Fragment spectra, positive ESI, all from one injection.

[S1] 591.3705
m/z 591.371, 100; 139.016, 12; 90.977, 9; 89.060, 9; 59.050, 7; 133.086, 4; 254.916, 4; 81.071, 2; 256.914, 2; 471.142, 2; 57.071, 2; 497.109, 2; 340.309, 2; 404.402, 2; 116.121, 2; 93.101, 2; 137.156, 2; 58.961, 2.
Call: Fragments with one fitting formula: 133.086 C6H13O3+, 89.060 C4H9O2+, 81.071 C6H9+. Often a marker: 133.086 (polyethylene glycol unit), 89.060 (polyethylene glycol unit); isomers are possible. No confident formula. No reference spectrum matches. tR 46.0 min.

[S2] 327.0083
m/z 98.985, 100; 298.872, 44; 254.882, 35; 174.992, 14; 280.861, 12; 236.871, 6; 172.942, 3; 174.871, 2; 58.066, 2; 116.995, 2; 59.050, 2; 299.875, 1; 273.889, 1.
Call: Best ion formula, uncertain: C9H19Cl3O4P+. tR 46.0 min.

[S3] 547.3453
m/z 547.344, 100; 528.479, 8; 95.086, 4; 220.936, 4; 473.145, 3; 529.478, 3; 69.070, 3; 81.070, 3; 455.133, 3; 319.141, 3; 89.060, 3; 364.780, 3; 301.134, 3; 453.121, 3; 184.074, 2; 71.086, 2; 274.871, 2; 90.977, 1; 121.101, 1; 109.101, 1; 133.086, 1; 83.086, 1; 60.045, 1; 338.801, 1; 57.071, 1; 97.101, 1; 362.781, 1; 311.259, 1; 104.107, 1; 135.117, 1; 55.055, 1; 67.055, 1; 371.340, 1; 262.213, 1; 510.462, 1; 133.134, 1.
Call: Best ion formula, uncertain: C26H52NaO10+. This ion alone may not settle the call. tR 46.1 min.

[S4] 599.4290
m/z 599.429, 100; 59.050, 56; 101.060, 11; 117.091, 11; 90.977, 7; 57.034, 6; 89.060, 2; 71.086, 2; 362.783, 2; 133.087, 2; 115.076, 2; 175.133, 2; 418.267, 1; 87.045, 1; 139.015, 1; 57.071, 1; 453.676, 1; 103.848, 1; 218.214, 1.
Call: Main product ions: 117.091 C6H13O2+, 101.060 C5H9O2+, 59.050 C3H7O+, 57.034 C3H5O+. Likely Daucosterol, CCC(CCC(C)C1CCC2C3CC=C4CC(OC5OC(CO)C(O)C(O)C5O)CCC4(C)C3CCC12C)C(C)C or a close isomer (C35H60O6, [M+Na]+). tR 46.0 min.
Possible structures for C35H60O6 [M+Na]+ (probability): Daucosterol, CCC(CCC(C)C1CCC2C3CC=C4CC(OC5OC(CO)C(O)C(O)C5O)CCC4(C)C3CCC12C)C(C)C 72%; other 28%

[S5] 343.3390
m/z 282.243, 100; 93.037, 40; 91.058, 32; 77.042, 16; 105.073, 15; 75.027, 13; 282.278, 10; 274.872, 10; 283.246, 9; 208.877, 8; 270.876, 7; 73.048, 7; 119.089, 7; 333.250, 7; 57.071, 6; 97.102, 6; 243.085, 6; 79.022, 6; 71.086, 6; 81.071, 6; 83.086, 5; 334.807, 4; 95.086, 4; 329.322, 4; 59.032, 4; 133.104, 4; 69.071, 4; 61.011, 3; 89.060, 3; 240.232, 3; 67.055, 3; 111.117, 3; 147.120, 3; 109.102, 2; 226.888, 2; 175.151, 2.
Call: Fragments with one fitting formula: 97.102 C7H13+, 81.071 C6H9+, 71.086 C5H11+. No confident formula. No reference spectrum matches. tR 46.1 min.

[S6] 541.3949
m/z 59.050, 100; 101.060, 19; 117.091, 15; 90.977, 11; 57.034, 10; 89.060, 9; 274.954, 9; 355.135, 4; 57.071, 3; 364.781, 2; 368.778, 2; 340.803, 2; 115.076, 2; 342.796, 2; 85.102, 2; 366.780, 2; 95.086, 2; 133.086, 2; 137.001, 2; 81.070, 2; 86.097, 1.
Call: Assigned ions: 117.091 C6H13O2+, 101.060 C5H9O2+, 59.050 C3H7O+, 57.034 C3H5O+. [M+H]+ of C27H56O10; best candidate, uncertain: PPG (9), CC(O)COC(C)COC(C)COC(C)COC(C)COC(C)COC(C)COC(C)COC(C)CO. Class: Organooxygen compounds. tR 46.0 min.
Possible structures for C27H56O10 [M+H]+ (probability): PPG (9), CC(O)COC(C)COC(C)COC(C)COC(C)COC(C)COC(C)COC(C)COC(C)CO 63%; other 37%

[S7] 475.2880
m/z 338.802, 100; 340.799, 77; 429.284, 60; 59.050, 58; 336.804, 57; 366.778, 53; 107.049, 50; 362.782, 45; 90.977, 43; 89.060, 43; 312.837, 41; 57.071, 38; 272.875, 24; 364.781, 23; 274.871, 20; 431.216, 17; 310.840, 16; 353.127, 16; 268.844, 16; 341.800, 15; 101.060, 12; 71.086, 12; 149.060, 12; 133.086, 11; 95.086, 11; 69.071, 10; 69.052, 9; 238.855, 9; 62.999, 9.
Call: Precursor loses CH2O2 to 429.284. Fragments with one fitting formula: 107.049 C7H7O+, 101.060 C5H9O2+, 89.060 C4H9O2+, 59.050 C3H7O+, 57.071 C4H9+. Often a marker: 89.060 (polyethylene glycol unit); isomers are possible. No confident formula. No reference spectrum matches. tR 46.0 min.

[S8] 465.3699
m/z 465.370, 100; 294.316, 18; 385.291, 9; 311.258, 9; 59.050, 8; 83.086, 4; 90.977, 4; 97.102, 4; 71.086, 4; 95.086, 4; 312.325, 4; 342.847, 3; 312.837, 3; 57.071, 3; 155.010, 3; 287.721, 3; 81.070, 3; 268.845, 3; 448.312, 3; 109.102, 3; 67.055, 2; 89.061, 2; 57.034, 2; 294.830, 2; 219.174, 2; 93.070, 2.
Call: Fragments with one fitting formula: 97.102 C7H13+, 95.086 C7H11+, 83.086 C6H11+, 71.086 C5H11+, 59.050 C3H7O+. No confident formula. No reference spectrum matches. tR 46.0 min.

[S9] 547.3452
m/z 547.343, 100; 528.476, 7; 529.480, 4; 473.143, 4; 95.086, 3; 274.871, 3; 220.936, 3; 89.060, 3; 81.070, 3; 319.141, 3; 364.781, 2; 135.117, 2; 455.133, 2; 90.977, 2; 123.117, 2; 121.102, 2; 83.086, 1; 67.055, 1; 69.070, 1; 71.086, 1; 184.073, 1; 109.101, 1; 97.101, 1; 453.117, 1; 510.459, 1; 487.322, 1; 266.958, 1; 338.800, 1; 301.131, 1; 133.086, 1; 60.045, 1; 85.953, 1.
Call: Fragments with one fitting formula: 123.117 C9H15+, 121.102 C9H13+, 95.086 C7H11+, 89.060 C4H9O2+, 81.070 C6H9+. Often a marker: 89.060 (polyethylene glycol unit); isomers are possible. No confident formula. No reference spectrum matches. tR 46.0 min.

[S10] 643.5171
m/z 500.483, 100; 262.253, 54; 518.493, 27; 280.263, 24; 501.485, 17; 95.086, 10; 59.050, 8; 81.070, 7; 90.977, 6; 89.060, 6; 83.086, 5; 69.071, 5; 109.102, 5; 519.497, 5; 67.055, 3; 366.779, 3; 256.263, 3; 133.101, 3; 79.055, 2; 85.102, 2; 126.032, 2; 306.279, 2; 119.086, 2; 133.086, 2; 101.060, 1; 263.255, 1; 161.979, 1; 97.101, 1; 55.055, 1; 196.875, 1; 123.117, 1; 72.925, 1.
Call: Fragment formulas: 500.483 C34H62NO+, 262.253 C18H32N+, 95.086 C7H11+, 59.050 C3H7O+. Tentatively CCCCCCCCCC=CCCC=CC(O)C(COP(=O)(O)CCN)NC(=O)CCCCCCCCCCCCCCC or a related isomer (C36H71N2O5P, [M+H]+). Class: Sphingolipids. tR 46.0 min.
Possible structures for C36H71N2O5P [M+H]+ (probability): CCCCCCCCCC=CCCC=CC(O)C(COP(=O)(O)CCN)NC(=O)CCCCCCCCCCCCCCC 38%; other 62%

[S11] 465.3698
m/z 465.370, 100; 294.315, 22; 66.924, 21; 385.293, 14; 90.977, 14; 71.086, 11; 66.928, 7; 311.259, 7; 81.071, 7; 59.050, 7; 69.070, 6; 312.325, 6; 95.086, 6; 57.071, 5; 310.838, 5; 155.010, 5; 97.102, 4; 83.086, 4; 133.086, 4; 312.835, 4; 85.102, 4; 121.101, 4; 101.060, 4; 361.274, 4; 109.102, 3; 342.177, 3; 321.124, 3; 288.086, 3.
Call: Fragments with one fitting formula: 95.086 C7H11+, 81.071 C6H9+, 71.086 C5H11+, 69.070 C5H9+, 59.050 C3H7O+. No confident formula. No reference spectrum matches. tR 46.1 min.

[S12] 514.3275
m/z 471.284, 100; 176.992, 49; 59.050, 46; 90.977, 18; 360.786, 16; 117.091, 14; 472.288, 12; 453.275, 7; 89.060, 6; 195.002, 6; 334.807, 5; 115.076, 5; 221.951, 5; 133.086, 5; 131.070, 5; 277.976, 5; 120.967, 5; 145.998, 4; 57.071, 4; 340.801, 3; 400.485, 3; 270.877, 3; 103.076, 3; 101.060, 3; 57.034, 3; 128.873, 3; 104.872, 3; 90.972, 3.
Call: The ion is C25H50NNaO6P+. tR 46.0 min.

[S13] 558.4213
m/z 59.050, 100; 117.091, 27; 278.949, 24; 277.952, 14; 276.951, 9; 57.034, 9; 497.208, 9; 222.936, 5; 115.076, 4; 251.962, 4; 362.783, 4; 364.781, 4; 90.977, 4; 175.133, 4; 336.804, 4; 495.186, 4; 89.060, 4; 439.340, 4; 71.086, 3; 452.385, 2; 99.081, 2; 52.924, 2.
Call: Fragments: 117.091 C6H13O2+, 59.050 C3H7O+, 57.034 C3H5O+. [M+NH4]+ of C27H56O10, probably PPG (9), CC(O)COC(C)COC(C)COC(C)COC(C)COC(C)COC(C)COC(C)COC(C)CO. tR 46.0 min.
Possible structures for C27H56O10 [M+NH4]+ (probability): PPG (9), CC(O)COC(C)COC(C)COC(C)COC(C)COC(C)COC(C)COC(C)COC(C)CO 86%; other 14%

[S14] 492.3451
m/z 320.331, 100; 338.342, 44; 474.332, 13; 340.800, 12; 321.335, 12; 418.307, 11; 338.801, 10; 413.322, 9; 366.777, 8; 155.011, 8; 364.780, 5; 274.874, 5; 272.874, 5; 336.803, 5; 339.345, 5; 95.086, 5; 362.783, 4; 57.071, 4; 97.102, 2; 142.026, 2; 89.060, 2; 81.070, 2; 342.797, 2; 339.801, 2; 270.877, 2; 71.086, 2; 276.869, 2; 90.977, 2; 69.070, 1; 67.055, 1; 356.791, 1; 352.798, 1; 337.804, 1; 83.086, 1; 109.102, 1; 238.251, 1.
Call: Fragments: 155.011 C3H8O5P+, 95.086 C7H11+, 57.071 C4H9+. The ion is C25H51NO6P+. tR 46.0 min.

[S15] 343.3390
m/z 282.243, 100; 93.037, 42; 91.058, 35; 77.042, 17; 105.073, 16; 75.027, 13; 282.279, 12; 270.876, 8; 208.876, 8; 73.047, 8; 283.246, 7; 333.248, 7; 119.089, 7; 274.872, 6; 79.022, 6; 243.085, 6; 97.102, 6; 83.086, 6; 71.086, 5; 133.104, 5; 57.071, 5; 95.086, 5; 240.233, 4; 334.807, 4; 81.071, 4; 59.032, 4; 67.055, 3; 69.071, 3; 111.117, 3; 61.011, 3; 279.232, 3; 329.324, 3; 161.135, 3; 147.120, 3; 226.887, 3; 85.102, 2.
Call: Fragments with one fitting formula: 97.102 C7H13+, 83.086 C6H11+, 71.086 C5H11+. No confident formula. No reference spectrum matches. tR 46.0 min.

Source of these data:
Species: Bathymodiolus puteoserpentis
MS platform: Q Exactive
Preparation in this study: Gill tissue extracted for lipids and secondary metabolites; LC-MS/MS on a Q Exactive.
Material: gill tissue
Project: Bathymodiolus comp
